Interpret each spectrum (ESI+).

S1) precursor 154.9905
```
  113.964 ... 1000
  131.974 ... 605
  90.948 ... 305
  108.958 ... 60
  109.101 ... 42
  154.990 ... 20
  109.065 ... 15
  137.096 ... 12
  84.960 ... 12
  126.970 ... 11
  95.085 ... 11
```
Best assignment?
Likely iron adduct ion: FeC4H7N2O+. RT = 4.1 min

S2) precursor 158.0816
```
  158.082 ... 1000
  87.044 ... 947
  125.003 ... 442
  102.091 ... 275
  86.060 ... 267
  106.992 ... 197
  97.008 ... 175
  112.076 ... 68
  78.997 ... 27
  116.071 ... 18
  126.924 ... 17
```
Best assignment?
Ion formula probably C7H12NO3+. RT = 4.2 min.
Peak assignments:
  158.082: precursor
  112.076: C6H10NO+ (CH2O2 lost)
  102.091: C5H12NO+ (C2O2 lost)
  87.044: C4H7O2+ (C3H5NO lost)
  86.060: C4H8NO+ (C3H4O2 lost)

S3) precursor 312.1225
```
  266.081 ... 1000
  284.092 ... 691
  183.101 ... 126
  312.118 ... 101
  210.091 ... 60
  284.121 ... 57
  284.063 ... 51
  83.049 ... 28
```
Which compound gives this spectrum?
Ion C18H18NO4+, likely [M+H]+ of C18H17NO4; structure open. RT = 4.3 min.
Peak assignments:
  284.092: C16H14NO4+ (C2H4 lost)
  266.081: C16H12NO3+ (C2H6O lost)
  210.091: C14H12NO+

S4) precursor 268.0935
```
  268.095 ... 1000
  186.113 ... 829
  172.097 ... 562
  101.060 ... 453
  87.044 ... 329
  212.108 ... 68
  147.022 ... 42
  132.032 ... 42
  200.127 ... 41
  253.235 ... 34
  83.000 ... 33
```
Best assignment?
Formula candidates: C9H19NO6P+, score 0.10. RT = 4.3 min

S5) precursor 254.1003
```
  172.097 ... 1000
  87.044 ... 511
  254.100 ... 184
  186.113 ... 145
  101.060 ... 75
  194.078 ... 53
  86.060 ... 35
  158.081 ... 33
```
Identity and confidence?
[M+Na]+ of C10H17NO5; best candidate, uncertain: 2-[acetyl(2-acetyloxyethyl)amino]ethyl acetate, CC(=O)OCCN(CCOC(C)=O)C(C)=O. Likely class: Carboxylic acids and derivatives. RT = 4.3 min.
Ranked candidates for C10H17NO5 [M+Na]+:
  2-[acetyl(2-acetyloxyethyl)amino]ethyl acetate, CC(=O)OCCN(CCOC(C)=O)C(C)=O 65%
  other 35%
Peak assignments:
  254.100: precursor
  194.078: C8H13NNaO3+ (C2H4O2 lost)
  186.113: C9H16NO3+ (CHNaO2 lost)
  172.097: C8H14NO3+ (C2H3NaO2 lost)
  101.060: C5H9O2+
  87.044: C4H7O2+

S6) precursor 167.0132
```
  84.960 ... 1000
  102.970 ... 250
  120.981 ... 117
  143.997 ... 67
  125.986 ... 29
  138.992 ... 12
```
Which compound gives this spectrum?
Reads as inorganic or metal-containing ion. RT = 4.3 min

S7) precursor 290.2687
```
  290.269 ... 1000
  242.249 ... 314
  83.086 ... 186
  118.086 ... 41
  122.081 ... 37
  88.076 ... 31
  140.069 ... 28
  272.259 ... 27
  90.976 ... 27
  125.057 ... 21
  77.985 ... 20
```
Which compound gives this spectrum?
Ion C16H36NO3+, likely [M+H]+ of C16H35NO3; structure open. RT = 4.4 min.
Ranked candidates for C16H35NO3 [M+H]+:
  N,N-bis(2-hydroxyethyl)dodecan-1-amine oxide, CCCCCCCCCCCC[N+]([O-])(CCO)CCO 46%
  other 54%
Peak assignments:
  290.269: precursor
  272.259: C16H34NO2+ (H2O lost)
  242.249: C15H32NO+ (CH4O2 lost)
  122.081: C4H12NO3+
  118.086: C5H12NO2+
  88.076: C4H10NO+
  83.086: C6H11+

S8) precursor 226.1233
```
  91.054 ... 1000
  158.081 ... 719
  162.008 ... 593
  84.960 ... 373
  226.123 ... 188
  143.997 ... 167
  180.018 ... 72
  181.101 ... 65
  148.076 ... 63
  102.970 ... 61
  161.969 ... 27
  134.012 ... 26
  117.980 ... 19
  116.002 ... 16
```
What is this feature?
Ion formula probably C15H16NO+. Much of the strong signal is not assigned to this ion. RT = 4.4 min

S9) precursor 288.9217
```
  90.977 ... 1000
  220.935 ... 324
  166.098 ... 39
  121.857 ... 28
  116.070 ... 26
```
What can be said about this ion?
Reads as inorganic or metal-containing ion. This scan alone may not settle the call. RT = 4.4 min

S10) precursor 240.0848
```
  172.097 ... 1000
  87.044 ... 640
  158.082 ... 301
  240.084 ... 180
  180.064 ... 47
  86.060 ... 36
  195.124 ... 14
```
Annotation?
Formula candidates: C9H15NNaO5+, score 0.09. RT = 4.5 min

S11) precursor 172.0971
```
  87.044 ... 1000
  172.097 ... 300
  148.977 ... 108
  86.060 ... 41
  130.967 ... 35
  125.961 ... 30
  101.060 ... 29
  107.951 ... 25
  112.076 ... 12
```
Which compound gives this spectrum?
Ion formula probably C8H14NO3+. This spectrum alone may not be enough to confirm it. RT = 4.5 min.
Peak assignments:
  172.097: precursor
  87.044: C4H7O2+ (C4H7NO lost)
  86.060: C4H8NO+ (C4H6O2 lost)

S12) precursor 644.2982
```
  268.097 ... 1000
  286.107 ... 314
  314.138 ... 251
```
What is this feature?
Ion formula probably C36H42N3O8+. Another ion of the same compound would help confirm this. RT = 4.6 min.
Peak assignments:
  314.138: C18H20NO4+
  286.107: C16H16NO4+
  268.097: C16H14NO3+

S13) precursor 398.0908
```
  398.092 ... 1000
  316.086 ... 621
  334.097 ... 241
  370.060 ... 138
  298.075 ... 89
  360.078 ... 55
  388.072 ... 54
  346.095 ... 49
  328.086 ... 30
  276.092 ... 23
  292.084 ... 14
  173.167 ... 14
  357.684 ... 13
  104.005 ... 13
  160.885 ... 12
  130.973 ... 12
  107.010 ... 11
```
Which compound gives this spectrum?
Formula candidates: C17H20NO8S+, score 0.49. Mass differences fit C2H4 to 370.060. RT = 4.7 min

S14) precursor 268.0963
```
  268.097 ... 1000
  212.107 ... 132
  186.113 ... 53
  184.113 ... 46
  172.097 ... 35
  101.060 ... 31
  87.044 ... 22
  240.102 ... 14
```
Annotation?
Composition C16H14NO3+; not identified further. Likely class: Coumarins and derivatives. This scan alone may not settle the call. RT = 4.7 min.
Ranked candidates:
  Coumarin 343, O=C(O)c1cc2cc3c4c(c2oc1=O)CCCN4CCC3 as [M+H-H2O]+ 30%
  Cc1cc(=O)oc2c1c(=O)n1c3c(cccc23)CCC1 as [M+H]+ 3%
  other 67%
Peak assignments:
  268.097: precursor
  240.102: C15H14NO2+ (CO lost)
  212.107: C14H14NO+ (C2O2 lost)
  184.113: C13H14N+ (C3O3 lost)
  87.044: C4H7O2+

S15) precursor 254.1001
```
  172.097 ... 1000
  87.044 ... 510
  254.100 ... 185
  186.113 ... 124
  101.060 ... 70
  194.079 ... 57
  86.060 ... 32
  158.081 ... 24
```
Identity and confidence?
[M+Na]+ of C10H17NO5; best candidate, uncertain: 2-[acetyl(2-acetyloxyethyl)amino]ethyl acetate, CC(=O)OCCN(CCOC(C)=O)C(C)=O. RT = 4.7 min.
Ranked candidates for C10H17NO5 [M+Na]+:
  2-[acetyl(2-acetyloxyethyl)amino]ethyl acetate, CC(=O)OCCN(CCOC(C)=O)C(C)=O 65%
  other 35%
Peak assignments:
  254.100: precursor
  194.079: C8H13NNaO3+ (C2H4O2 lost)
  186.113: C9H16NO3+ (CHNaO2 lost)
  172.097: C8H14NO3+ (C2H3NaO2 lost)
  101.060: C5H9O2+
  87.044: C4H7O2+

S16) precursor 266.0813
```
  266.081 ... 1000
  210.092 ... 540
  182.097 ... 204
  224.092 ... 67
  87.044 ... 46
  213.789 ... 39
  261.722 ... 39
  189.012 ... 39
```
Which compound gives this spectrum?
Ion formula probably C16H12NO3+. RT = 4.8 min.
Peak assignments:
  266.081: precursor
  210.092: C14H12NO+ (C2O2 lost)
  182.097: C13H12N+ (C3O3 lost)

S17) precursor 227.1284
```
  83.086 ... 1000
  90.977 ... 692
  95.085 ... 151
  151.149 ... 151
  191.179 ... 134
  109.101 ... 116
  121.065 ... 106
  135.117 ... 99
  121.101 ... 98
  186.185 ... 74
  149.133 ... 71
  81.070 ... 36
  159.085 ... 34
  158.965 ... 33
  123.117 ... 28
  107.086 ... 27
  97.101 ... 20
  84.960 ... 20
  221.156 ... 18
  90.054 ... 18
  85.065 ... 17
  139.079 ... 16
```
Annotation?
Tentatively 1,6-Bis(acryloyloxy)hexane, C=CC(=O)OCCCCCCOC(=O)C=C or a related isomer (C12H18O4, [M+H]+). RT = 4.8 min.
Ranked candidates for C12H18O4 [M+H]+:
  1,6-Bis(acryloyloxy)hexane, C=CC(=O)OCCCCCCOC(=O)C=C 44%
  (3-methyl-5-prop-2-enoyloxypentyl) prop-2-enoate, C=CC(=O)OCCC(C)CCOC(=O)C=C 8%
  5-prop-2-enoyloxyhexyl prop-2-enoate, C=CC(=O)OCCCCC(C)OC(=O)C=C 4%
  2-prop-2-enoyloxyhexyl prop-2-enoate, C=CC(=O)OCC(CCCC)OC(=O)C=C 4%
  other 40%
Peak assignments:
  149.133: C11H17+ (CH2O4 lost)
  135.117: C10H15+ (C2H4O4 lost)
  121.101: C9H13+
  121.065: C8H9O+
  109.101: C8H13+
  95.085: C7H11+
  83.086: C6H11+

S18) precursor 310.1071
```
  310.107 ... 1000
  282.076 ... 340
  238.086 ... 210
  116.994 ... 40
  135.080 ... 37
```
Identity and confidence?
Ion C18H16NO4+, likely [M+H]+ of C18H15NO4; structure open. RT = 4.8 min.
Ranked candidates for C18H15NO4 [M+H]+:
  ethyl 4-(1,3-dioxo-4H-isoquinolin-2-yl)benzoate, CCOC(=O)c1ccc(N2C(=O)Cc3ccccc3C2=O)cc1 48%
  other 52%
Peak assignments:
  310.107: precursor
  282.076: C16H12NO4+ (C2H4 lost)
  238.086: C15H12NO2+ (C3H4O2 lost)
  135.080: C9H11O+

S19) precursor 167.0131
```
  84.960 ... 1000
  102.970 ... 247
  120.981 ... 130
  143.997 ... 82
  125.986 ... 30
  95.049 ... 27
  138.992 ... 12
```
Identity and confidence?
Reads as inorganic or metal-containing ion. RT = 4.9 min

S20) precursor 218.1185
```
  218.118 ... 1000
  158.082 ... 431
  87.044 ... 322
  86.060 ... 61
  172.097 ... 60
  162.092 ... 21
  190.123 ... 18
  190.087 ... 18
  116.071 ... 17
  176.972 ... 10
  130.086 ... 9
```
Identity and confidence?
No confident match or formula. RT = 4.9 min

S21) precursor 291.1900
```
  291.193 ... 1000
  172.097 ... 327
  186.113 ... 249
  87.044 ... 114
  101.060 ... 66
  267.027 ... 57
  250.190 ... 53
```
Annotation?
Formula candidates: C13H27N2O5+, score 0.18. RT = 5.0 min

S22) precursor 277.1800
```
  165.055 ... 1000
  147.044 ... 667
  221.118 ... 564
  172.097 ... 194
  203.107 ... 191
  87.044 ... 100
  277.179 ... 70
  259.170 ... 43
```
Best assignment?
Ion formula probably C17H25O3+. RT = 5.0 min.
Peak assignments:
  277.179: precursor
  259.170: C17H23O2+ (H2O lost)
  221.118: C13H17O3+ (C4H8 lost)
  203.107: C13H15O2+ (C4H10O lost)
  165.055: C9H9O3+
  147.044: C9H7O2+
  87.044: C4H7O2+

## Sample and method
Mass spectrometer: Q-Exactive
Preparation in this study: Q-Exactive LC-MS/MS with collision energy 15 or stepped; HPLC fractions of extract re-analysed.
Study design: Non-targeted MS/MS screening of natural products from the methanotroph Methylobacter tundripaludum. Wild type, a knockout mutant and 15N-labelled cultures were analysed, along with chromatographic fractions for structure elucidation.
Sample metadata: run type: pooled QC
Study: Methylobacter Natural Product Discovery
Keywords: Natural Products, Mass spectrometry, MS/MS, Discovery
Repository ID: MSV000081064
